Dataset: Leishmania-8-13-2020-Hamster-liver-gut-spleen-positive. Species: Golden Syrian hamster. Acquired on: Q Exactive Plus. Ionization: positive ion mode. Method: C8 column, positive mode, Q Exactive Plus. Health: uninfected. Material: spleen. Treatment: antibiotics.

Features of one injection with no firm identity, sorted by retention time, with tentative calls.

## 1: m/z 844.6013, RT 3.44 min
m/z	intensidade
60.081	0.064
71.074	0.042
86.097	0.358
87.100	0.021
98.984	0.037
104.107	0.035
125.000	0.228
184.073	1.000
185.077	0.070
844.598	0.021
By mass alone: 86.097 C5H12N+, 60.081 C3H10N+.

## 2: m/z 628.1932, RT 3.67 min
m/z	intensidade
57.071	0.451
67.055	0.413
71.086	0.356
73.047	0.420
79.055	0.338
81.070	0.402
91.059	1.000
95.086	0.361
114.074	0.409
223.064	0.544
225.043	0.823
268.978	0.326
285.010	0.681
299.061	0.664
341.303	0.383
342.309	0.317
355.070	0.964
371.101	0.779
Reads as siloxane background ion. (p = 0.95)

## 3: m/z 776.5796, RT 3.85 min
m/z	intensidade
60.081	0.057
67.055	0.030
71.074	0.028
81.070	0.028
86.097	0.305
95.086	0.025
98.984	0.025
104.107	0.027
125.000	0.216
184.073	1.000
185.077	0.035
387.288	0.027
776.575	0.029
C42H83NO9P+; most likely C42H82NO9P as [M+H]+. No structure assigned. Class: Glycerophospholipids. (p = 0.85).
Peak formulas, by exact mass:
m/z 60.081 C3H10N+
m/z 86.097 C5H12N+
m/z 125.000 C2H6O4P+
m/z 184.073 C5H15NO4P+
m/z 776.575 C42H83NO9P+ precursor

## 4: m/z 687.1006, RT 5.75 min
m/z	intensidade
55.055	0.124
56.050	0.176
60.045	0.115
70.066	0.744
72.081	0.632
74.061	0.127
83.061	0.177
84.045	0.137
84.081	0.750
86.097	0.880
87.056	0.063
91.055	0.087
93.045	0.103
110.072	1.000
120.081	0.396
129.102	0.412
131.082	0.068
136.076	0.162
By mass alone: 131.082 C5H11N2O2+, 120.081 C8H10N+, 93.045 C5H5N2+, 91.055 C7H7+, 87.056 C3H7N2O+, 86.097 C5H12N+, 84.081 C5H10N+, 84.045 C4H6NO+, 83.061 C4H7N2+, 74.061 C3H8NO+, 72.081 C4H10N+, 70.066 C4H8N+, 60.045 C2H6NO+, 56.050 C3H6N+, 55.055 C4H7+.

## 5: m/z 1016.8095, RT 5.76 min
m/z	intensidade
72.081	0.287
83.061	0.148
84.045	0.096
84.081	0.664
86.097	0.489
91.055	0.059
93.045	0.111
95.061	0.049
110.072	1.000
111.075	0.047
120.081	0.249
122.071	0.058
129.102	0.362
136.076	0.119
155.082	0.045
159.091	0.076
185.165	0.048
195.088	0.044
By mass alone: 159.091 C10H11N2+, 120.081 C8H10N+, 93.045 C5H5N2+, 91.055 C7H7+, 86.097 C5H12N+, 84.081 C5H10N+, 84.045 C4H6NO+, 83.061 C4H7N2+, 72.081 C4H10N+.

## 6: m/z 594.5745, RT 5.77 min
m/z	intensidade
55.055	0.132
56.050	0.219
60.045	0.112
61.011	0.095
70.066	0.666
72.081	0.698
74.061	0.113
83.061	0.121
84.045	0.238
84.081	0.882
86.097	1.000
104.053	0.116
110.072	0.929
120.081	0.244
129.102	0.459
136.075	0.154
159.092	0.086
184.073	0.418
By mass alone: 159.092 C10H11N2+, 120.081 C8H10N+, 86.097 C5H12N+, 84.081 C5H10N+, 84.045 C4H6NO+, 83.061 C4H7N2+, 74.061 C3H8NO+, 72.081 C4H10N+, 70.066 C4H8N+, 60.045 C2H6NO+, 56.050 C3H6N+, 55.055 C4H7+.

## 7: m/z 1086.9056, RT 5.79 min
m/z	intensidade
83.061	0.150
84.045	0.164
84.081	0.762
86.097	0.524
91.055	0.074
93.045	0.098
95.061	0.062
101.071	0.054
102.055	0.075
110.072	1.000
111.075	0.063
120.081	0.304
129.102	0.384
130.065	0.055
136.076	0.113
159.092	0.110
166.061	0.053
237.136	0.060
By mass alone: 159.092 C10H11N2+, 130.065 C9H8N+, 120.081 C8H10N+, 102.055 C4H8NO2+, 101.071 C4H9N2O+, 95.061 C5H7N2+, 93.045 C5H5N2+, 91.055 C7H7+, 86.097 C5H12N+, 84.081 C5H10N+, 84.045 C4H6NO+, 83.061 C4H7N2+.

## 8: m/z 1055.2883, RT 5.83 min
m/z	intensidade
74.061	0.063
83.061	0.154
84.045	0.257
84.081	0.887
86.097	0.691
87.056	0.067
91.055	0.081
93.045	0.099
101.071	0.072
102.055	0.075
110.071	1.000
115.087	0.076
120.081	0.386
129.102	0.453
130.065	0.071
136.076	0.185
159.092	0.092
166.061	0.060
By mass alone: 159.092 C10H11N2+, 130.065 C9H8N+, 120.081 C8H10N+, 115.087 C5H11N2O+, 102.055 C4H8NO2+, 101.071 C4H9N2O+, 93.045 C5H5N2+, 91.055 C7H7+, 87.056 C3H7N2O+, 86.097 C5H12N+, 84.081 C5H10N+, 84.045 C4H6NO+, 83.061 C4H7N2+, 74.061 C3H8NO+.
